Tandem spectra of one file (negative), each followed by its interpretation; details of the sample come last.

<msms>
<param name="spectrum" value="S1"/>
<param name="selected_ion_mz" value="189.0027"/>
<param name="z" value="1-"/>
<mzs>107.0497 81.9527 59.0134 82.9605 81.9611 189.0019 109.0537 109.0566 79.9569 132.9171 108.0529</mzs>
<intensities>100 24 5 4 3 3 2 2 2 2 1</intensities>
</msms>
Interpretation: No confident match or formula. RT 7.3 min. CE 35.

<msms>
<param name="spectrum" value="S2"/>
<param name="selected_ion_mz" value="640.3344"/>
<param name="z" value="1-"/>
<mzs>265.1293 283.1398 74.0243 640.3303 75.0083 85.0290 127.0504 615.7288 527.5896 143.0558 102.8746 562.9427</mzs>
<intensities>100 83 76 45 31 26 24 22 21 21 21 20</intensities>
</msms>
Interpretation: Ion formula C32H50NO12-; adduct and structure open. This scan alone may not settle the call. The spectrum may be mixed. RT 7.2 min. CE 35.

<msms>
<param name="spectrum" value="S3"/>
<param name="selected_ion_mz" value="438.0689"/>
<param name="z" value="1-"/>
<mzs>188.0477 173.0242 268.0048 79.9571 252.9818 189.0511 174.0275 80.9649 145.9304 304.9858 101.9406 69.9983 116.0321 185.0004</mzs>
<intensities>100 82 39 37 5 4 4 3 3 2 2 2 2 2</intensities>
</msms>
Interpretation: Ion formula probably C19H20NO7S2-. Estimated probability 0.76. RT 7.2 min. CE 35.

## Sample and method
Species: Homo sapiens
Acquired on: Thermo Orbitrap Fusion Lumos Tribrid
Method: reversed-phase negative
Material: bone marrow serum
Treatment: CD19 CAR T cell therapy
Clinical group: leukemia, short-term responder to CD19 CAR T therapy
Time: day 28 after CAR T infusion
Run details: outcome: Short term responders
Study: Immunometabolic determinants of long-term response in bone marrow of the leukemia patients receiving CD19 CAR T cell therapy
